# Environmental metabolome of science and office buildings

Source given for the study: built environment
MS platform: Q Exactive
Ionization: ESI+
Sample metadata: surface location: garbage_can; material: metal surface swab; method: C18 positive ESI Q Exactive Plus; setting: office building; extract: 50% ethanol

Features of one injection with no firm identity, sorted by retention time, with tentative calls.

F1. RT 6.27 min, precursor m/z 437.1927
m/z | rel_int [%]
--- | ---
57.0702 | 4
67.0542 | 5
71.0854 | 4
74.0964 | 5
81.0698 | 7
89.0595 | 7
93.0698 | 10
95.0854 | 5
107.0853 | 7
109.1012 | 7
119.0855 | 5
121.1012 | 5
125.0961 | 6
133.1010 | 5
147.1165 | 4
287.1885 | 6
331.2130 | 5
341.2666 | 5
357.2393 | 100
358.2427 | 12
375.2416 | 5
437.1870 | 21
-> Low-mass fragments fit 125.0961 C8H13O+, 121.1012 C9H13+, 109.1012 C8H13+, 107.0853 C8H11+, 95.0854 C7H11+, 93.0698 C7H9+, 89.0595 C4H9O2+, 81.0698 C6H9+, 67.0542 C5H7+. Formula: undetermined. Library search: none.

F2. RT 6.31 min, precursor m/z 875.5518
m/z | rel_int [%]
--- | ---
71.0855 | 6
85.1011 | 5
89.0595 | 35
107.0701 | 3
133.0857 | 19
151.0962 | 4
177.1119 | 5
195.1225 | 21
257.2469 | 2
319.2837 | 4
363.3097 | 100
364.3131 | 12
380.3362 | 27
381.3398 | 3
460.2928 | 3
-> Low-mass fragments fit 133.0857 C6H13O3+, 89.0595 C4H9O2+, 85.1011 C6H13+, 71.0855 C5H11+. Formula: undetermined. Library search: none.

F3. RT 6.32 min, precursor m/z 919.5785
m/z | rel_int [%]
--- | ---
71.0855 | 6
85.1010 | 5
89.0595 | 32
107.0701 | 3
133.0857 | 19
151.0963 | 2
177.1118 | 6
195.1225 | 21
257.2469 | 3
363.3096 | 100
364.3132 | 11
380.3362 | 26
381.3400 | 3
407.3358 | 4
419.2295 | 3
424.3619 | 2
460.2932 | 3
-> Low-mass fragments fit 133.0857 C6H13O3+, 89.0595 C4H9O2+, 85.1010 C6H13+, 71.0855 C5H11+. Formula: undetermined. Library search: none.

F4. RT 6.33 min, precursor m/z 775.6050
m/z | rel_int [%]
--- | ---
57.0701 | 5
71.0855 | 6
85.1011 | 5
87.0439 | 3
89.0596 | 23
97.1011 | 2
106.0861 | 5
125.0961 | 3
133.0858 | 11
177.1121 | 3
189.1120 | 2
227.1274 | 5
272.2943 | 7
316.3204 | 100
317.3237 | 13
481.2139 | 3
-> Low-mass fragments fit 133.0858 C6H13O3+, 106.0861 C4H12NO2+, 89.0596 C4H9O2+, 85.1011 C6H13+, 71.0855 C5H11+. Formula: undetermined. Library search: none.

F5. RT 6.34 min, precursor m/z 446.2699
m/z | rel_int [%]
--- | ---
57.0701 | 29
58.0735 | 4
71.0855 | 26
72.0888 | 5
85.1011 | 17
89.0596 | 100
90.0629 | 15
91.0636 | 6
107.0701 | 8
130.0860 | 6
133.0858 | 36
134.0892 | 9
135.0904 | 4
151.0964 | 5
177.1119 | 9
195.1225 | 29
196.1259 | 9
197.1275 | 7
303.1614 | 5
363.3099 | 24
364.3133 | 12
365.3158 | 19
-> Low-mass fragments fit 151.0964 C6H15O4+, 133.0858 C6H13O3+, 130.0860 C6H12NO2+, 107.0701 C4H11O3+, 89.0596 C4H9O2+, 85.1011 C6H13+, 71.0855 C5H11+, 57.0701 C4H9+. Formula: undetermined. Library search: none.

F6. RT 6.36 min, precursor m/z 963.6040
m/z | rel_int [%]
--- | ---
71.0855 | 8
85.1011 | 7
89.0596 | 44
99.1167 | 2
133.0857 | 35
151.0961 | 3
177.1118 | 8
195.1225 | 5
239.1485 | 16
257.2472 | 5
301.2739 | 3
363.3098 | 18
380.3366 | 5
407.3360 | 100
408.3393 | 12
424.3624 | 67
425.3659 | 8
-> Low-mass fragments fit 133.0857 C6H13O3+, 89.0596 C4H9O2+, 85.1011 C6H13+, 71.0855 C5H11+. Formula: undetermined. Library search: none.

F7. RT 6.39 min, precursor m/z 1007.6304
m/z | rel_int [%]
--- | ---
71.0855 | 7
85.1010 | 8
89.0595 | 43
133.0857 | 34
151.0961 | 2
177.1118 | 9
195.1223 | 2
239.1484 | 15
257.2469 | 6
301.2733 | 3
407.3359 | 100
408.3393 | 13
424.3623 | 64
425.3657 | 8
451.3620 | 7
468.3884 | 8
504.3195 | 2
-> Low-mass fragments fit 133.0857 C6H13O3+, 89.0595 C4H9O2+, 85.1010 C6H13+, 71.0855 C5H11+. Formula: undetermined. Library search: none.

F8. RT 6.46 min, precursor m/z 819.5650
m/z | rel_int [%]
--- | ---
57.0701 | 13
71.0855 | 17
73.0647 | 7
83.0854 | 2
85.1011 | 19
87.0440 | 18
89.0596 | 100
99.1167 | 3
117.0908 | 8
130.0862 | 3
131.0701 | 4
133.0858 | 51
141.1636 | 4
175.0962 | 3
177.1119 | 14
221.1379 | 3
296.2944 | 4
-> Tentative composition C40H83O16+. Likely class: Organooxygen compounds. Confidence 0.84.
Fragment ions: 57.0701 = C4H9+ | 71.0855 = C5H11+ | 73.0647 = C4H9O+ | 85.1011 = C6H13+ | 87.0440 = C4H7O2+ | 89.0596 = C4H9O2+ | 117.0908 = C6H13O2+ | 131.0701 = C6H11O3+ | 133.0858 = C6H13O3+ | 141.1636 = C10H21+ | 177.1119 = C8H17O4+

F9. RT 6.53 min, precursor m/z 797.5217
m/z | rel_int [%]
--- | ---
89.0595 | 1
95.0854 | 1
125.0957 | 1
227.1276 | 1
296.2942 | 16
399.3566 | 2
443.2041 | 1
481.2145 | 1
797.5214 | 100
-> Composition C38H78NaO15+; not identified further. This ion alone may not settle the call.

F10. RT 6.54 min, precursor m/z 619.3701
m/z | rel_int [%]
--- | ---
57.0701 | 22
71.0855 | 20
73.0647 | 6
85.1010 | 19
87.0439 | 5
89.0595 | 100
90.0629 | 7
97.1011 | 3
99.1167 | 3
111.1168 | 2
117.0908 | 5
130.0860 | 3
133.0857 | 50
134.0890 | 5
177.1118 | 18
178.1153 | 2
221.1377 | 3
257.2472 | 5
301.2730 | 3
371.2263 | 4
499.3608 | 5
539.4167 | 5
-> Tentatively CCCCCCCCCCCCOCCOCCOCCOCCOCCOCCOCCOCCOS(=O)(=O)O or a related isomer (C28H58O12S, [M+H]+). Likely class: Organic sulfuric acids and derivatives. Confidence 0.59.
Fragment ions: 57.0701 = C4H9+ | 71.0855 = C5H11+ | 73.0647 = C4H9O+ | 85.1010 = C6H13+ | 87.0439 = C4H7O2+ | 89.0595 = C4H9O2+ | 117.0908 = C6H13O2+ | 133.0857 = C6H13O3+ | 177.1118 = C8H17O4+ | 257.2472 = C16H33O2+
Structure candidates for C28H58O12S [M+H]+, most likely first: CCCCCCCCCCCCOCCOCCOCCOCCOCCOCCOCCOCCOS(=O)(=O)O (59%) | something else (41%)

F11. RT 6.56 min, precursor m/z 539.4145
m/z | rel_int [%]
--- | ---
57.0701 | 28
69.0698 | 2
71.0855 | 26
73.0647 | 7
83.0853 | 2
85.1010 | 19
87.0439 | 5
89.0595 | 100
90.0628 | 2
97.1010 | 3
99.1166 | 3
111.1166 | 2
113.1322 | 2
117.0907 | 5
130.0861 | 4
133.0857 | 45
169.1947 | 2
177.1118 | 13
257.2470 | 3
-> Likely Octaethylene glycol monododecyl ether, CCCCCCCCCCCCOCCOCCOCCOCCOCCOCCOCCOCCO or a close isomer (C28H58O9, [M+H]+). Likely class: Organooxygen compounds. Confidence 0.71.
Fragment ions: 57.0701 = C4H9+ | 71.0855 = C5H11+ | 73.0647 = C4H9O+ | 85.1010 = C6H13+ | 87.0439 = C4H7O2+ | 89.0595 = C4H9O2+ | 117.0907 = C6H13O2+ | 133.0857 = C6H13O3+ | 177.1118 = C8H17O4+
Structure candidates for C28H58O9 [M+H]+, most likely first: Octaethylene glycol monododecyl ether, CCCCCCCCCCCCOCCOCCOCCOCCOCCOCCOCCOCCO (71%) | something else (29%)

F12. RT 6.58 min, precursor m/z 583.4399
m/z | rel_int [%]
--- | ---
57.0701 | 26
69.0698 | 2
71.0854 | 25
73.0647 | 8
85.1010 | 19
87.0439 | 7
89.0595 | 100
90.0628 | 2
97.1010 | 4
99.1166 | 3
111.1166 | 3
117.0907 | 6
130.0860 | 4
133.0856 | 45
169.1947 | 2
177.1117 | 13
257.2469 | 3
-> Likely Polidocanol, CCCCCCCCCCCCOCCOCCOCCOCCOCCOCCOCCOCCOCCO or a close isomer (C30H62O10, [M+H]+). Likely class: Organooxygen compounds. Confidence 0.86.
Fragment ions: 57.0701 = C4H9+ | 71.0854 = C5H11+ | 73.0647 = C4H9O+ | 85.1010 = C6H13+ | 87.0439 = C4H7O2+ | 89.0595 = C4H9O2+ | 117.0907 = C6H13O2+ | 133.0856 = C6H13O3+ | 177.1117 = C8H17O4+
Structure candidates for C30H62O10 [M+H]+, most likely first: Polidocanol, CCCCCCCCCCCCOCCOCCOCCOCCOCCOCCOCCOCCOCCO (86%) | something else (14%)

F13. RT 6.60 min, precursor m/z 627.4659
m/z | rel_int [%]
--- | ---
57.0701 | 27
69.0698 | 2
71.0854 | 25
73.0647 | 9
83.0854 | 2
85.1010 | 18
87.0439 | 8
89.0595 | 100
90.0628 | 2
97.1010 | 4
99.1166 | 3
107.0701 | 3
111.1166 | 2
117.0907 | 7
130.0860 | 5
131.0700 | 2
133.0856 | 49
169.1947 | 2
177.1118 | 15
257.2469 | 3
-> Tentatively CCCCCCCCCCCCOCCOCCOCCOCCOCCOCCOCCOCCOCCOCCO or a related isomer (C32H66O11, [M+H]+). Likely class: Organooxygen compounds. Confidence 0.50.
Fragment ions: 57.0701 = C4H9+ | 71.0854 = C5H11+ | 73.0647 = C4H9O+ | 85.1010 = C6H13+ | 87.0439 = C4H7O2+ | 89.0595 = C4H9O2+ | 117.0907 = C6H13O2+ | 133.0856 = C6H13O3+ | 177.1118 = C8H17O4+
Structure candidates for C32H66O11 [M+H]+, most likely first: CCCCCCCCCCCCOCCOCCOCCOCCOCCOCCOCCOCCOCCOCCO (50%) | CC(C)CC(C)CC(CC(C)C)OCCOCCOCCOCCOCCOCCOCCOCCOCCOCCO (5%) | something else (45%)

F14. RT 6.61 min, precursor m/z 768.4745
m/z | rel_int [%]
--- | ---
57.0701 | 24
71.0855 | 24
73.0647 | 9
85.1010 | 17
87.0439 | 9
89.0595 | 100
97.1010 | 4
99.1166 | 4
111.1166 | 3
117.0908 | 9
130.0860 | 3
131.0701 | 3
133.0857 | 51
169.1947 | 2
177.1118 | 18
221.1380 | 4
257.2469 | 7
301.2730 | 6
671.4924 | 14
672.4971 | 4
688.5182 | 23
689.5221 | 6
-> Tentative composition C34H74NO15S+. Confidence 0.58.
Fragment ions: 57.0701 = C4H9+ | 71.0855 = C5H11+ | 73.0647 = C4H9O+ | 85.1010 = C6H13+ | 87.0439 = C4H7O2+ | 89.0595 = C4H9O2+ | 97.1010 = C7H13+ | 117.0908 = C6H13O2+ | 133.0857 = C6H13O3+ | 177.1118 = C8H17O4+ | 257.2469 = C16H33O2+ | 301.2730 = C18H37O3+ | 671.4924 = C34H71O12+ (H3NO3S lost)
Structure candidates for C34H70O15S [M+NH4]+, most likely first: CCCCCCCCCCCCOCCOCCOCCOCCOCCOCCOCCOCCOCCOCCOCCOS(=O)(=O)O (49%) | something else (51%)

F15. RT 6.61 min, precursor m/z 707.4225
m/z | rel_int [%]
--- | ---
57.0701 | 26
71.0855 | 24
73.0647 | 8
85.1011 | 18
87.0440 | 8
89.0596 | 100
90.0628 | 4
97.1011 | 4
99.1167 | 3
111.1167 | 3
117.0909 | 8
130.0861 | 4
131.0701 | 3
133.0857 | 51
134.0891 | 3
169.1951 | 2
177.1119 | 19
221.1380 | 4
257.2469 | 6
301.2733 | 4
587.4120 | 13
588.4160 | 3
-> Tentatively CCCCCCCCCCCCOCCOCCOCCOCCOCCOCCOCCOCCOCCOCCOS(=O)(=O)O or a related isomer (C32H66O14S, [M+H]+). Confidence 0.63.
Fragment ions: 57.0701 = C4H9+ | 71.0855 = C5H11+ | 73.0647 = C4H9O+ | 85.1011 = C6H13+ | 87.0440 = C4H7O2+ | 89.0596 = C4H9O2+ | 97.1011 = C7H13+ | 117.0909 = C6H13O2+ | 133.0857 = C6H13O3+ | 177.1119 = C8H17O4+ | 257.2469 = C16H33O2+
Structure candidates for C32H66O14S [M+H]+, most likely first: CCCCCCCCCCCCOCCOCCOCCOCCOCCOCCOCCOCCOCCOCCOS(=O)(=O)O (63%) | something else (37%)

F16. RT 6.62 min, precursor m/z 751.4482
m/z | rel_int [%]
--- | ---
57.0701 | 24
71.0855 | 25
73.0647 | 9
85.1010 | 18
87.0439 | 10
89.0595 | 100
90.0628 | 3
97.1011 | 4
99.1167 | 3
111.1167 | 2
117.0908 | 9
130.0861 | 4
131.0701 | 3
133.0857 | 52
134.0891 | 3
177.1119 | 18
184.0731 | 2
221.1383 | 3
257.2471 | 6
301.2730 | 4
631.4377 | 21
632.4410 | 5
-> Tentatively CCCCCCCCCCCCOCCOCCOCCOCCOCCOCCOCCOCCOCCOCCOCCOS(=O)(=O)O or a related isomer (C34H70O15S, [M+H]+). Confidence 0.51.
Fragment ions: 57.0701 = C4H9+ | 71.0855 = C5H11+ | 73.0647 = C4H9O+ | 85.1010 = C6H13+ | 87.0439 = C4H7O2+ | 89.0595 = C4H9O2+ | 97.1011 = C7H13+ | 117.0908 = C6H13O2+ | 133.0857 = C6H13O3+ | 177.1119 = C8H17O4+ | 257.2471 = C16H33O2+
Structure candidates for C34H70O15S [M+H]+, most likely first: CCCCCCCCCCCCOCCOCCOCCOCCOCCOCCOCCOCCOCCOCCOCCOS(=O)(=O)O (38%) | something else (62%)

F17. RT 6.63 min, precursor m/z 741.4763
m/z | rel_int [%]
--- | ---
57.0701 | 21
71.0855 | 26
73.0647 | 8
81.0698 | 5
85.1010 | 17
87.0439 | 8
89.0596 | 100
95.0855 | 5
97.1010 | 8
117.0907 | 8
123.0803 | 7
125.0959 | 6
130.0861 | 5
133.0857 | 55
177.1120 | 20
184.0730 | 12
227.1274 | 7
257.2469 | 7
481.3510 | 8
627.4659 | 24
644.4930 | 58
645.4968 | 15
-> Tentative composition C32H73N2O14S+. This ion alone may not settle the call. Confidence 0.82.
Fragment ions: 57.0701 = C4H9+ | 71.0855 = C5H11+ | 73.0647 = C4H9O+ | 81.0698 = C6H9+ | 85.1010 = C6H13+ | 87.0439 = C4H7O2+ | 89.0596 = C4H9O2+ | 95.0855 = C7H11+ | 97.1010 = C7H13+ | 117.0907 = C6H13O2+ | 123.0803 = C8H11O+ | 125.0959 = C8H13O+ | 130.0861 = C6H12NO2+ | 133.0857 = C6H13O3+ | 177.1120 = C8H17O4+ | 184.0730 = C9H12O4+• | 227.1274 = C12H19O4+ | 257.2469 = C16H33O2+

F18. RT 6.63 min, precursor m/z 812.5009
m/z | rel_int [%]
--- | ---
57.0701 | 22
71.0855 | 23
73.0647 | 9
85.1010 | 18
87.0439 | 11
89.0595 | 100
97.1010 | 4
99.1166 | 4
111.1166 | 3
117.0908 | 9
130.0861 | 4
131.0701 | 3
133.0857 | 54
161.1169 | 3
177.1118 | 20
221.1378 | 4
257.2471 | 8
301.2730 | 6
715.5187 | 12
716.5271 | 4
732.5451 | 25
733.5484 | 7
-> Tentatively CCCCCCCCCCCCOCCOCCOCCOCCOCCOCCOCCOCCOCCOCCOCCOCCOS(=O)(=O)O or a related isomer (C36H74O16S, [M+NH4]+). Confidence 0.51.
Fragment ions: 57.0701 = C4H9+ | 71.0855 = C5H11+ | 73.0647 = C4H9O+ | 85.1010 = C6H13+ | 87.0439 = C4H7O2+ | 89.0595 = C4H9O2+ | 117.0908 = C6H13O2+ | 133.0857 = C6H13O3+ | 177.1118 = C8H17O4+ | 221.1378 = C10H21O5+ | 257.2471 = C16H33O2+ | 301.2730 = C18H37O3+ | 715.5187 = C36H75O13+ (H3NO3S lost)
Structure candidates for C36H74O16S [M+NH4]+, most likely first: CCCCCCCCCCCCOCCOCCOCCOCCOCCOCCOCCOCCOCCOCCOCCOCCOS(=O)(=O)O (51%) | something else (49%)

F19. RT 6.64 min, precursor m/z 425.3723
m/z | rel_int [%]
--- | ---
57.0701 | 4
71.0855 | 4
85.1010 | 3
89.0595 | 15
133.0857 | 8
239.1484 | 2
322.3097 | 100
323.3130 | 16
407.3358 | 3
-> Tentatively CCCCCCCCC=CCCCCCCCC(=O)NCCC[N+](C)(C)CC(=O)[O-] or a related isomer (C25H48N2O3, [M+H]+). Confidence 0.61.
Fragment ions: 57.0701 = C4H9+ | 71.0855 = C5H11+ | 322.3097 = C21H40NO+
Structure candidates for C25H48N2O3 [M+H]+, most likely first: CCCCCCCCC=CCCCCCCCC(=O)NCCC[N+](C)(C)CC(=O)[O-] (61%) | something else (39%)

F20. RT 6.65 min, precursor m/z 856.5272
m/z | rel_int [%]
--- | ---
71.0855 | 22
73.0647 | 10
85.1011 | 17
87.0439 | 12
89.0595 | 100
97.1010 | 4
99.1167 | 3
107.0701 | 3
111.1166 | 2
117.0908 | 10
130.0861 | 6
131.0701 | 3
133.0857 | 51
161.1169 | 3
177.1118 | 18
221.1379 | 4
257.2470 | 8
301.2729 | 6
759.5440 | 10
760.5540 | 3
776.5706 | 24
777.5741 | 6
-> Tentatively CCCCCCCCCCCCOCCOCCOCCOCCOCCOCCOCCOCCOCCOCCOCCOCCOCCOS(=O)(=O)O or a related isomer (C38H78O17S, [M+NH4]+). Confidence 0.52.
Fragment ions: 71.0855 = C5H11+ | 73.0647 = C4H9O+ | 85.1011 = C6H13+ | 87.0439 = C4H7O2+ | 89.0595 = C4H9O2+ | 117.0908 = C6H13O2+ | 133.0857 = C6H13O3+ | 177.1118 = C8H17O4+ | 257.2470 = C16H33O2+ | 301.2729 = C18H37O3+ | 759.5440 = C38H79O14+ (H3NO3S lost)
Structure candidates for C38H78O17S [M+NH4]+, most likely first: CCCCCCCCCCCCOCCOCCOCCOCCOCCOCCOCCOCCOCCOCCOCCOCCOCCOS(=O)(=O)O (52%) | something else (48%)

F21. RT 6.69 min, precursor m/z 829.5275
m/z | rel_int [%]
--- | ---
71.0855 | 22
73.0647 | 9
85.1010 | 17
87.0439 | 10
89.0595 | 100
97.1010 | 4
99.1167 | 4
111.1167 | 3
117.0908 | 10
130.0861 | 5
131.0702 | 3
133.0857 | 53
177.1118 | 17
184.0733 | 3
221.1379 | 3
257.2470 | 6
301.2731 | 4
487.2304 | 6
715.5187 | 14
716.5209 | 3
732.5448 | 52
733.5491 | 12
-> Low-mass fragments fit 133.0857 C6H13O3+, 117.0908 C6H13O2+, 89.0595 C4H9O2+, 87.0439 C4H7O2+, 85.1010 C6H13+, 73.0647 C4H9O+, 71.0855 C5H11+. Formula: undetermined. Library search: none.

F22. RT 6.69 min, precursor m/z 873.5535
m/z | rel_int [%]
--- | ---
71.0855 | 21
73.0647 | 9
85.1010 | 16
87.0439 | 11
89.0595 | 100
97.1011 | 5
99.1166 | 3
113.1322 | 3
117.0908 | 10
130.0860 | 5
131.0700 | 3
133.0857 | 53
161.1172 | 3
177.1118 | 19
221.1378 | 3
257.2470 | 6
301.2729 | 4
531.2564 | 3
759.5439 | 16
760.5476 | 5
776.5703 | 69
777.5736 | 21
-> Low-mass fragments fit 133.0857 C6H13O3+, 117.0908 C6H13O2+, 89.0595 C4H9O2+, 87.0439 C4H7O2+, 85.1010 C6H13+, 73.0647 C4H9O+, 71.0855 C5H11+. Formula: undetermined. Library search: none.
